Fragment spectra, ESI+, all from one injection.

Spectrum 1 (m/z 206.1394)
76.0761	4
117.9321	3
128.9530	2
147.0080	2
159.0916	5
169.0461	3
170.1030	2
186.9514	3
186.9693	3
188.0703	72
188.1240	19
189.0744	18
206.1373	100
Tentative composition C9H20NO4+. tR 75 s.

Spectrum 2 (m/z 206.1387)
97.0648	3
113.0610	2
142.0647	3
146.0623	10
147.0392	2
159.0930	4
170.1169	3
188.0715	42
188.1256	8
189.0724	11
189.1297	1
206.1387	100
Tentative composition C9H20NO4+. tR 69 s.

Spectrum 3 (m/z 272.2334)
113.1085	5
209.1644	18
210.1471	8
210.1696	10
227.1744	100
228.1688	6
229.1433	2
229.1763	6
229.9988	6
Tentative formulas, best first: C14H30N3O2+ (score 0.44, explains 69%). Neutral losses: C2H7N to 227.1744. tR 66 s.

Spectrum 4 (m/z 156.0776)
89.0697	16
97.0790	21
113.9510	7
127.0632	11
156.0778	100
Tentative composition C6H10N3O2+. A better scan would help confirm this. tR 52 s.

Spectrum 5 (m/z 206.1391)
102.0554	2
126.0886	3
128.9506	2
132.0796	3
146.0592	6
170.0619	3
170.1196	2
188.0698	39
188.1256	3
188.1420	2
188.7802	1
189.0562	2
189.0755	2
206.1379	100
The ion is C9H20NO4+. tR 72 s.

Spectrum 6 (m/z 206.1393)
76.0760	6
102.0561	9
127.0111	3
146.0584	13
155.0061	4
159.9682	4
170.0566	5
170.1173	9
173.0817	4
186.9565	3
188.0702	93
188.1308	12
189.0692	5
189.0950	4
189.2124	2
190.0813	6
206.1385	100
The ion is C9H20NO4+. A better scan would help confirm this. tR 80 s.

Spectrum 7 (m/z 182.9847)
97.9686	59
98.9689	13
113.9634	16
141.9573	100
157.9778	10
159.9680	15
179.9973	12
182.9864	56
Likely inorganic or metal-containing ion. A better scan would help confirm this. Confidence 0.76. tR 83 s.

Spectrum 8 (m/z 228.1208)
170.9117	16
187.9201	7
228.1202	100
Tentative composition C9H19NNaO4+. Another ion of the same compound would help confirm this. tR 54 s.

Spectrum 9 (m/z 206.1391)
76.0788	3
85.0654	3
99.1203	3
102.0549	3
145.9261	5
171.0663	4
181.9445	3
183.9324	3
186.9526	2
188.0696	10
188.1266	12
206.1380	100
[M+H]+ of C9H19NO4; best candidate, uncertain: Dexpanthenol, CC(C)(CO)C(O)C(=O)NCCCO. tR 90 s.

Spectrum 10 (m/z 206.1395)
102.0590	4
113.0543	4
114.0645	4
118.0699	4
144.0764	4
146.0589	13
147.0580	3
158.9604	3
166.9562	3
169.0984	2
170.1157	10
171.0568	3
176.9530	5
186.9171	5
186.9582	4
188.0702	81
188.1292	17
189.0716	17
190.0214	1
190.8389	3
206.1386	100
The ion is C9H20NO4+. tR 78 s.

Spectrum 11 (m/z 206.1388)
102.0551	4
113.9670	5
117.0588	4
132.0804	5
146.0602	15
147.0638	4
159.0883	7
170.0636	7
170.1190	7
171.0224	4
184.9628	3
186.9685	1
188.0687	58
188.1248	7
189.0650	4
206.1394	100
The ion is C9H20NO4+. A better scan would help confirm this. tR 65 s.

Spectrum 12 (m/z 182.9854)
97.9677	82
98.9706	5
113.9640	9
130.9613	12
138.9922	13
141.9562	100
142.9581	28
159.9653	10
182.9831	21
Likely inorganic or metal-containing ion. Confidence 0.80. tR 52 s.

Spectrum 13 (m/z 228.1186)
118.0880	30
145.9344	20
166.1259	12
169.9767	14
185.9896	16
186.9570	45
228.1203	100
The ion is C9H19NNaO4+. Another ion of the same compound would help confirm this. tR 94 s.

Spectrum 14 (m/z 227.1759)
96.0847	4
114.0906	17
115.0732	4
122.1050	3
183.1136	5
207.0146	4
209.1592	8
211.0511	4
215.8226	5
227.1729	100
Tentative composition C12H23N2O2+. A better scan would help confirm this. tR 83 s.

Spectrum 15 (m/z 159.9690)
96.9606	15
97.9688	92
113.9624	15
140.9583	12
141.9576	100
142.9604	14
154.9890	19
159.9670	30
Tentative composition C4H2NO4S+. A better scan would help confirm this. Confidence 0.80. tR 74 s.
Assigned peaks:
m/z 97.9688 C3NOS+ (CH2O3 lost)
m/z 113.9624 C3NO2S+ (CH2O2 lost)
m/z 141.9576 C4NO3S+ (H2O lost)

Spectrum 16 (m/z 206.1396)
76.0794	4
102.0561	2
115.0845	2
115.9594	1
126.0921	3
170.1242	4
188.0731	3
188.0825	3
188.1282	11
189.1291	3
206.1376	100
[M+H]+ of C9H19NO4; best candidate, uncertain: Dexpanthenol, CC(C)(CO)C(O)C(=O)NCCCO. tR 92 s.

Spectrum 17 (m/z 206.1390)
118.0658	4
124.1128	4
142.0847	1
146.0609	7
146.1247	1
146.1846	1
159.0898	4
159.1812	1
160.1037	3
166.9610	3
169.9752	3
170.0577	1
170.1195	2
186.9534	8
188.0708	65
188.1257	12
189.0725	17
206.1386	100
The ion is C9H20NO4+. tR 76 s.

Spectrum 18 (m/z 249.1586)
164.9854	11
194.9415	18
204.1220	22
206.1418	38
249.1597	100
Tentative composition C12H22N2NaO2+. Another ion of the same compound would help confirm this. tR 71 s.

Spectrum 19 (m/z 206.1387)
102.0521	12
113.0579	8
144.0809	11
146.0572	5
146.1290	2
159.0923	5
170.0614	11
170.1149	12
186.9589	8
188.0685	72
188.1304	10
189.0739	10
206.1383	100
Tentative composition C9H20NO4+. tR 62 s.

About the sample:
Sample origin: Homo sapiens
MS platform: maXis
Preparation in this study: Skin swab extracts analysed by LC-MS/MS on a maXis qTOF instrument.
Material: skin swab extract
Study: skin swabs
Accession: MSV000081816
